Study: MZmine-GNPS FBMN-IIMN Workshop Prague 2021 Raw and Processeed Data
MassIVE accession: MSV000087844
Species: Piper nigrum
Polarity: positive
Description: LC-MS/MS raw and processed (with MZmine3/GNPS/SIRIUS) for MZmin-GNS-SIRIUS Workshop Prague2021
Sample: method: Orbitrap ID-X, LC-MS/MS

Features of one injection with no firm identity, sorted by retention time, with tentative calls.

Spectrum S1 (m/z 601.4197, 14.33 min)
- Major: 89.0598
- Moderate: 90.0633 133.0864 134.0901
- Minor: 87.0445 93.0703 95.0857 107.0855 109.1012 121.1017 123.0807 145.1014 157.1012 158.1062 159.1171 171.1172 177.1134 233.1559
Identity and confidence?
By mass alone: 157.1012 C12H13+, 145.1014 C11H13+, 89.0598 C4H9O2+. Commonly read as 89.0598 (polyethylene glycol unit), though other structures fit.

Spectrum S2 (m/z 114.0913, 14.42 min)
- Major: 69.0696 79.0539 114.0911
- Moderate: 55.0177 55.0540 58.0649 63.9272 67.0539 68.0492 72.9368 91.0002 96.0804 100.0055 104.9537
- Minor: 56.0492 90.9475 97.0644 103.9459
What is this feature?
C6H12NO+; most likely C6H11NO as [M+H]+. No structure assigned. (p = 0.79).
Candidates, with the chance of each: Caprolactam, OC1=NCCCCC1 as [M+H]+ (12%); Aminocaproic acid, NCCCCCC(=O)O as [M+H-H2O]+ (4%); Leucine, CC(C)CC(N)C(=O)O as [M+H-H2O]+ (4%); 3-iminohexan-2-one, CCCC(=N)C(C)=O as [M+H]+ (3%); something else (77%)
Assigned peaks: 55.0177 C3H3O+ (C3H9N lost); 55.0540 C4H7+ (C2H5NO lost); 56.0492 C3H6N+ (C3H6O lost); 58.0649 C3H8N+ (C3H4O lost); 67.0539 C5H7+ (CH5NO lost); 68.0492 C4H6N+ (C2H6O lost); 69.0696 C5H9+ (CH3NO lost); 79.0539 C6H7+ (H2O + NH3 lost); 96.0804 C6H10N+ (H2O lost); 97.0644 C6H9O+ (NH3 lost); 114.0911 C6H12NO+ (precursor)

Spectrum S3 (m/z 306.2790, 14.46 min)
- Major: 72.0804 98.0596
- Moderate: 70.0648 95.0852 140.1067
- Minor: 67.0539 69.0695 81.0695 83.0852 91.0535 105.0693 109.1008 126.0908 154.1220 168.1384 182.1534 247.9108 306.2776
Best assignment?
A weak lead: FA 16:2 amide of pyrrolidine, C20H35NO, [M+H]+. (p = 0.62).
Assigned peaks: 67.0539 C5H7+; 69.0695 C5H9+; 70.0648 C4H8N+; 72.0804 C4H10N+; 81.0695 C6H9+; 95.0852 C7H11+; 98.0596 C5H8NO+; 109.1008 C8H13+; 126.0908 C7H12NO+; 140.1067 C8H14NO+; 154.1220 C9H16NO+; 168.1384 C10H18NO+; 306.2776 C20H36NO+ (precursor)

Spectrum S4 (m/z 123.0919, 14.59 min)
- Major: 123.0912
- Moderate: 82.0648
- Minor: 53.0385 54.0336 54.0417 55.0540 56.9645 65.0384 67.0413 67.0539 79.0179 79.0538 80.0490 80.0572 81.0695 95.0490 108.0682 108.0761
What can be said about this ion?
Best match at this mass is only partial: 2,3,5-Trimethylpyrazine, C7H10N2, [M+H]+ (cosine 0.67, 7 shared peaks). Tentative formulas, best first: C7H11N2+ (69% of fragment height). If right, neutral C7H10N2, [M+H]+. Assuming C7H11N2+: main product ions: 82.0648 C5H8N+, 81.0695 C6H9+, 80.0490 C5H6N+, 79.0538 C6H7+, 67.0539 C5H7+, 65.0384 C5H5+, 55.0540 C4H7+, 53.0385 C4H5+.

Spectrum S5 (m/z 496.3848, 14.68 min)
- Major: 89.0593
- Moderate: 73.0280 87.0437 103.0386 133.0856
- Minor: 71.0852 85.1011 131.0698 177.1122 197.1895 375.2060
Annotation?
C25H54NO8+; most likely C25H50O8 as [M+NH4]+. No structure assigned. This scan alone may not settle the call. (p = 0.90).
Assigned peaks: 71.0852 C5H11+; 73.0280 C3H5O2+; 85.1011 C6H13+; 87.0437 C4H7O2+; 89.0593 C4H9O2+; 103.0386 C4H7O3+; 131.0698 C6H11O3+; 133.0856 C6H13O3+; 177.1122 C8H17O4+

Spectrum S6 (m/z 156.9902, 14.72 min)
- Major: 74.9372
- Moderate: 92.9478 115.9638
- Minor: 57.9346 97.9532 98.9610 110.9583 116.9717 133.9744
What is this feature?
Reads as inorganic or metal-containing ion. (p = 0.80)

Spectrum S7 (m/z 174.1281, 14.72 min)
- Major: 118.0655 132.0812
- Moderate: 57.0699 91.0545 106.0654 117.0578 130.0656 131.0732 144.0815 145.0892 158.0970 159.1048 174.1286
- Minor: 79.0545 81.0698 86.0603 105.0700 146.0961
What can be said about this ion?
Precursor loses C3H6 to 132.0812, C4H8 to 118.0655, C5H8 to 106.0654. By mass alone: 146.0961 C10H12N+, 106.0654 C7H8N+, 91.0545 C7H7+, 79.0545 C6H7+. Commonly read as 91.0545 (benzyl or tropylium), though other structures fit.

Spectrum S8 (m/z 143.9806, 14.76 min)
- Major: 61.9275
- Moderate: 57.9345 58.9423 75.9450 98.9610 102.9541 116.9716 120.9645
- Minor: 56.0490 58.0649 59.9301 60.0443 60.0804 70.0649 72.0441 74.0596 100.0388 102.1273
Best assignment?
Reads as inorganic or metal-containing ion. (p = 0.80)

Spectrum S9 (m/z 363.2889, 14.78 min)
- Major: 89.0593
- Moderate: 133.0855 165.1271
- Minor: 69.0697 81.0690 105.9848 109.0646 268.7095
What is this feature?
By mass alone: 165.1271 C11H17O+, 133.0855 C6H13O3+, 109.0646 C7H9O+, 89.0593 C4H9O2+, 81.0690 C6H9+, 69.0697 C5H9+. Commonly read as 133.0855 (polyethylene glycol unit), 89.0593 (polyethylene glycol unit), though other structures fit.

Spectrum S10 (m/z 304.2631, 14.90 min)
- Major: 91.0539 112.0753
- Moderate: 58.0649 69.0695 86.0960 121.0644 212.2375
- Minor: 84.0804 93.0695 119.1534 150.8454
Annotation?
A weak lead: FA 15:3 amide of piperidine, C20H33NO, [M+H]+. (p = 0.61).
Assigned peaks: 58.0649 C3H8N+; 69.0695 C5H9+; 84.0804 C5H10N+; 86.0960 C5H12N+; 91.0539 C7H7+; 93.0695 C7H9+; 112.0753 C6H10NO+; 121.0644 C8H9O+; 212.2375 C14H30N+ (C6H4O lost)

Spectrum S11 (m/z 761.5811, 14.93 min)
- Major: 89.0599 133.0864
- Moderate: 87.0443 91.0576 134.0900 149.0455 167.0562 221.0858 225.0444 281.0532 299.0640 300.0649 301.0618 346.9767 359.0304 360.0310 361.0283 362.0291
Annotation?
By mass alone: 149.0455 C6H5N4O+, 89.0599 C4H9O2+, 87.0443 C4H7O2+. Commonly read as 89.0599 (polyethylene glycol unit), though other structures fit.

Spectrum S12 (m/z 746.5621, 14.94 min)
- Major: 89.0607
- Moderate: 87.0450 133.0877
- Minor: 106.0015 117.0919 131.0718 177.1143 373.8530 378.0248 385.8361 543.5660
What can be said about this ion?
Tentative composition C37H80NO13+. This spectrum alone may not be enough to confirm it.

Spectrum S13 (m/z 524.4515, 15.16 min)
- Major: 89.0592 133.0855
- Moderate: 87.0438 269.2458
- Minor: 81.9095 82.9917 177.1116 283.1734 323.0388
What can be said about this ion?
C28H62NO7+; most likely C28H58O7 as [M+NH4]+. No structure assigned. (p = 0.89).
Candidates for C28H58O7 [M+NH4]+, with the chance of each: CCCCCCCCCCCCCCCCOCCOCCOCCOCCOCCOCCO (45%); CCCCCCCCCCCCCCC(C)OCCOCCOCCOCCOCCOCCO (in silico) (4%); something else (51%)
Assigned peaks: 87.0438 C4H7O2+; 269.2458 C17H33O2+; 283.1734 C12H27O7+

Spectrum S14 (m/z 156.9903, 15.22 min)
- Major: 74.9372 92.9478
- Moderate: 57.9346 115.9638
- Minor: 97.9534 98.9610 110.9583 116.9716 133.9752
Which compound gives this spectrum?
Reads as inorganic or metal-containing ion. (p = 0.80)

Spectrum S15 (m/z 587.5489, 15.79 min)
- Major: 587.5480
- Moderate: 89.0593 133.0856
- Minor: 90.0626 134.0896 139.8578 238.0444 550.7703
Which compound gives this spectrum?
[M+Na]+ of C36H72N2O2; a weak lead is N-[2-(hexadecanoylamino)ethyl]octadecanamide, CCCCCCCCCCCCCCCCCC(=O)NCCNC(=O)CCCCCCCCCCCCCCC or something close to it. Another ion of the same compound would help confirm this. (p = 0.69)

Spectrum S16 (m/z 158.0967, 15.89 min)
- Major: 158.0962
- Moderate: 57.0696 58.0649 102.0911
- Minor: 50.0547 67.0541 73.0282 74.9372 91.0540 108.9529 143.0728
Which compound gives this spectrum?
Tentative composition C11H12N+.

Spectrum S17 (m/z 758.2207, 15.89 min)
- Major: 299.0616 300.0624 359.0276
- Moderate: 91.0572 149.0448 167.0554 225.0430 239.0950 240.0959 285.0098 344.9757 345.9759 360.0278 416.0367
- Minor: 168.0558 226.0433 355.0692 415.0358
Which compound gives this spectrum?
Reads as siloxane background ion. (p = 0.95)

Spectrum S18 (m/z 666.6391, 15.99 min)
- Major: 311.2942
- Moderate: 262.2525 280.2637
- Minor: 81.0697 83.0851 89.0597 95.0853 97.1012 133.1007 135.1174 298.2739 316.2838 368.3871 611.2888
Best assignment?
Tentative composition C42H84NO4+.
Assigned peaks: 81.0697 C6H9+; 95.0853 C7H11+; 262.2525 C18H32N+; 280.2637 C18H34NO+; 298.2739 C18H36NO2+; 311.2942 C20H39O2+; 368.3871 C24H50NO+

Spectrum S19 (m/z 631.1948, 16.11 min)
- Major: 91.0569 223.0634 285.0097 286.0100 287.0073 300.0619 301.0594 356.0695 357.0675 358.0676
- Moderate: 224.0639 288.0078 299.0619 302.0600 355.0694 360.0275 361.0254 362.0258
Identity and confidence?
No confident match or formula.

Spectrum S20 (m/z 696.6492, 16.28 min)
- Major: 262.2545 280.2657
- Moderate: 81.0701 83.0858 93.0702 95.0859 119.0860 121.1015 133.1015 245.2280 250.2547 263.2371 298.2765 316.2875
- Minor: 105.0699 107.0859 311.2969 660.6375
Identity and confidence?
Tentative composition C43H86NO5+.

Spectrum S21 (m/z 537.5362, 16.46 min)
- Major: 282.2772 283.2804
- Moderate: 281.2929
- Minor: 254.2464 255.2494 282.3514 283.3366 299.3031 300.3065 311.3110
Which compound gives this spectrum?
Tentative composition C34H69N2O2+. This scan alone may not settle the call.

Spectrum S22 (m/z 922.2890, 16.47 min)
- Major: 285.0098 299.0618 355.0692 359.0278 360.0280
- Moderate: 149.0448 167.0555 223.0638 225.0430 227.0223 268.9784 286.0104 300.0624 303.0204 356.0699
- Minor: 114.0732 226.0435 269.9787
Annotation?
Reads as siloxane background ion. (p = 0.95)

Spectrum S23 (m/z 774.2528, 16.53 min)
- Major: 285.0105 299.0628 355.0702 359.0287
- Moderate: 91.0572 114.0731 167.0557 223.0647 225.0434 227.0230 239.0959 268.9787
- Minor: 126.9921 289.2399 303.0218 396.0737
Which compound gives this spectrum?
Reads as siloxane background ion. (p = 0.95)

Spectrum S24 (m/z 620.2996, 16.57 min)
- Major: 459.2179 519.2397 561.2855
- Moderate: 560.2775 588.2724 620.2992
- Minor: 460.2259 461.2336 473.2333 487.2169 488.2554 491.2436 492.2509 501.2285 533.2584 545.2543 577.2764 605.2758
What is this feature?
Precursor loses CH4O to 588.2724, C2H4O2 to 560.2775.

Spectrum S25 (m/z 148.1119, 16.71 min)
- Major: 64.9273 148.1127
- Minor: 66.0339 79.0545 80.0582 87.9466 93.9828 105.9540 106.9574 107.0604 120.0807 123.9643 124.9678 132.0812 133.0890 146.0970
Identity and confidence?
By mass alone: 79.0545 C6H7+, 66.0339 C4H4N+.
